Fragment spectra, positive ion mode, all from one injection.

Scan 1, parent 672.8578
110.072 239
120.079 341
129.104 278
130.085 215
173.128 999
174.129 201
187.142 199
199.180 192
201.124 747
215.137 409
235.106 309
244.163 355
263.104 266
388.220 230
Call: No annotation. Eluted at 247 s.

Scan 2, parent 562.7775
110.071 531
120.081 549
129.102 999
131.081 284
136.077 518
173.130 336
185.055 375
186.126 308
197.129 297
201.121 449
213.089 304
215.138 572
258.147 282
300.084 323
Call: Not annotated. Eluted at 250 s.

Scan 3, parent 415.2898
110.072 238 C5H8N3+
120.080 444
129.104 470
130.088 354
136.073 362
143.118 398 C7H15N2O+
157.132 999 C8H17N2O+
159.088 359 C5H11N4O2+
171.114 266 C8H15N2O2+
173.126 221 C8H17N2O2+
185.128 682 C9H17N2O2+
201.125 212
253.087 230
255.148 254
Call: Likely formula C20H38N4O5 ([M+H]+, ion C20H39N4O5+). Likely class: Polypeptides. A better scan would help confirm this. Eluted at 251 s.

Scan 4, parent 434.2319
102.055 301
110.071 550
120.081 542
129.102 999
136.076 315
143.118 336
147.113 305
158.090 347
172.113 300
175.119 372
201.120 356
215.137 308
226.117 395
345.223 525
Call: Small ions: 102.055 C4H8NO2+. Eluted at 252 s.

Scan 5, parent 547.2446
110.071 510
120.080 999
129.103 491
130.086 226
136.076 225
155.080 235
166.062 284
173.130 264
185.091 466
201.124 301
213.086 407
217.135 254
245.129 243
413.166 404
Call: Tentative formulas, best first: C19H39N4O14+ (100% of fragment height). Eluted at 255 s.

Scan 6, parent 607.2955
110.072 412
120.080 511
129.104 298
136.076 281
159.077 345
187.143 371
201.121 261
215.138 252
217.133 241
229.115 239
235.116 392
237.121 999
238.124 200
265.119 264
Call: No annotation. Eluted at 256 s.

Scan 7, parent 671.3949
129.103 137
171.110 108
173.128 121 C8H17N2O2+
187.105 101
199.105 301 C4H15N4O5+
213.159 160 C11H21N2O2+
215.135 130
227.102 587
243.131 247
314.206 113
358.197 999
359.200 226
441.237 133 C20H33N4O7+
459.243 121
Call: Likely formula C31H54N6O10 ([M+H]+, ion C31H55N6O10+). Eluted at 257 s.

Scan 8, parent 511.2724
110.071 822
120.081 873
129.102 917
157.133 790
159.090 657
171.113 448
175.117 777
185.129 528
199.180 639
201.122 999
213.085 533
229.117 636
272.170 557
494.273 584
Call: Unassigned. Eluted at 258 s.

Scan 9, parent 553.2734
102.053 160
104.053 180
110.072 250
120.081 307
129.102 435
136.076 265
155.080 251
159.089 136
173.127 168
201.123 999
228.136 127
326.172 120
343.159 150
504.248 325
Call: Small ions: 102.053 C4H8NO2+. Eluted at 260 s.

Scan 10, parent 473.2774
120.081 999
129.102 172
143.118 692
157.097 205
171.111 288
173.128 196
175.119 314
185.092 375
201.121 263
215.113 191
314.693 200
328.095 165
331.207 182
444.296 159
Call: Unknown. Eluted at 260 s.

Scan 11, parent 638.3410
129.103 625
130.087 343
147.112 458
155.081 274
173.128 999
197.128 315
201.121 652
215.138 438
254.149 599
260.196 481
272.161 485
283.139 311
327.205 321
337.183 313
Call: Small ions: 147.112 C6H15N2O2+. Eluted at 261 s.

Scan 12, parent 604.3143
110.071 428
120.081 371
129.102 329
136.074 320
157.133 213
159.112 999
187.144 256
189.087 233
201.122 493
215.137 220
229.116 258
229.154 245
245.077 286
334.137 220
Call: Not annotated. Eluted at 267 s.

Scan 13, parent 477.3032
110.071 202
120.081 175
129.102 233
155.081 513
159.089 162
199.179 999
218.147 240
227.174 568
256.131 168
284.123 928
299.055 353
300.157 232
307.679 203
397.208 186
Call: Not annotated. Eluted at 268 s.

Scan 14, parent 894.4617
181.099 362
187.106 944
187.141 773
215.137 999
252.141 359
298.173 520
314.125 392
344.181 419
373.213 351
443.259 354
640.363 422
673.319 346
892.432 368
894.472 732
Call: Ion formula probably C44H62N9O11+. What was isolated is the M+2 isotope of that ion. Eluted at 269 s.

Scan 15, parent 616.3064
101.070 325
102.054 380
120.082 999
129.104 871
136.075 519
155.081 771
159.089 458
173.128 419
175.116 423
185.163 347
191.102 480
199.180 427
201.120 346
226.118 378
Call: Small ions: 102.054 C4H8NO2+, 101.070 C4H9N2O+. Eluted at 272 s.

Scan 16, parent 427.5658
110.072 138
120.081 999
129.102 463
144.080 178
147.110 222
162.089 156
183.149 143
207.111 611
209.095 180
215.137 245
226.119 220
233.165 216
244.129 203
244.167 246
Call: Unknown. Eluted at 274 s.

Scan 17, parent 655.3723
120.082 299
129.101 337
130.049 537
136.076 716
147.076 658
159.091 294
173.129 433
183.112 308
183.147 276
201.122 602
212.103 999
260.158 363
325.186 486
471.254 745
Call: No annotation. Eluted at 275 s.

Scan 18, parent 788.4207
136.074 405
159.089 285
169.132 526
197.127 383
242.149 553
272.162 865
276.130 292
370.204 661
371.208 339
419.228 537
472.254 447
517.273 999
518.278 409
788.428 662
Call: Unknown. Eluted at 276 s.

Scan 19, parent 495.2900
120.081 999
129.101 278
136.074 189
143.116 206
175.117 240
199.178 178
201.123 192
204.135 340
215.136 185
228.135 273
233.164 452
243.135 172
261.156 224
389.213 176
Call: Unassigned. Eluted at 276 s.

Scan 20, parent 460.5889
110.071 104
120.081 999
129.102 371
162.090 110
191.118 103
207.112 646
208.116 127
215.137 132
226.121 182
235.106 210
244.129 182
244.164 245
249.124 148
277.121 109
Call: No confident match or formula. Eluted at 283 s.

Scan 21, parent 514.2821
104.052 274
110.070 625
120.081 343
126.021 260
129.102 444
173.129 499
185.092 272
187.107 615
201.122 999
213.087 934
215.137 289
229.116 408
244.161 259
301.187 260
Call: Ion formula probably C26H44NO7S+. This spectrum alone may not be enough to confirm it. Much of the strong signal is not assigned to this ion. Eluted at 286 s.

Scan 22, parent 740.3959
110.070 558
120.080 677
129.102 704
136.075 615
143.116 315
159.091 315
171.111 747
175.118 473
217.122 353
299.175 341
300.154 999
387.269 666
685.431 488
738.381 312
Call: Not annotated. Eluted at 288 s.

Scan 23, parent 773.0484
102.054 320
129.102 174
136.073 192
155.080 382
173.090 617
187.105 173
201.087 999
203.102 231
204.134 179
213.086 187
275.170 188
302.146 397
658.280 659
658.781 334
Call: Small ions: 102.054 C4H8NO2+. Eluted at 288 s.

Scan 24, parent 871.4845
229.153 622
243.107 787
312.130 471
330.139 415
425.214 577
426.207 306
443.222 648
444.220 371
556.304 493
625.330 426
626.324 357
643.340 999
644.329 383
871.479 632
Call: No annotation. Eluted at 289 s.

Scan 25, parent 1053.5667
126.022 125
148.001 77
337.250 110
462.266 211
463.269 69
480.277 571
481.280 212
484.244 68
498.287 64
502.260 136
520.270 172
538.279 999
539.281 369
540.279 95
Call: Composition C52H90N2NaO14S2+; not identified further. Much of the strong signal is not assigned to this ion. Eluted at 301 s.

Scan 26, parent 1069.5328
480.275 508
500.211 961
501.215 315
518.222 617
519.223 326
536.234 331
538.278 701
812.922 332
813.425 266
979.481 535 C48H80KN2O12S2+ (loss of C4H10O2)
997.489 999 C48H82KN2O13S2+ (loss of C4H8O)
998.492 581 C52H81KNO11S2+ (loss of H9NO3)
999.497 444
1015.500 351 C48H84KN2O14S2+ (loss of C4H6)
Call: Ion formula probably C52H90KN2O14S2+. Another ion of the same compound would help confirm this. Eluted at 302 s.

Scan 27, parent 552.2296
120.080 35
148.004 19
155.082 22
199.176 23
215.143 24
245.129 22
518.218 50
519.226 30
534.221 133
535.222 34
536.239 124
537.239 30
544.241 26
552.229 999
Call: Tentative formulas, best first: C28H39KN3O4S+ (82% of fragment height). Top candidate: [M+K]+ of C28H39N3O4S. Assuming C28H39KN3O4S+: peaks explained: 534.221 C28H37KN3O3S+, 215.143 C15H19O+. Neutral losses: H2O to 534.221. Eluted at 311 s.

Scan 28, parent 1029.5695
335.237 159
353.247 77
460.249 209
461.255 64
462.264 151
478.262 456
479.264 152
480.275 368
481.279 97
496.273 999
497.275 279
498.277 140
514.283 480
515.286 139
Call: Ion formula probably C52H87N2O14S2+. What was isolated is the M+2 isotope of that ion. Eluted at 312 s.

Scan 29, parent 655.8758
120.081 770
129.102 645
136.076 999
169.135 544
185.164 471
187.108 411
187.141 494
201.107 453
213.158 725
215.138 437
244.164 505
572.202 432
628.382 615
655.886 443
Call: Small ions: 169.135 C9H17N2O+. Eluted at 319 s.

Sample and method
Organism: Mus musculus
Instrument: maXis
Preparation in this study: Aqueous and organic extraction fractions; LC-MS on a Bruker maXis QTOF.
Extract: aqueous
Dataset: Mouse dataset
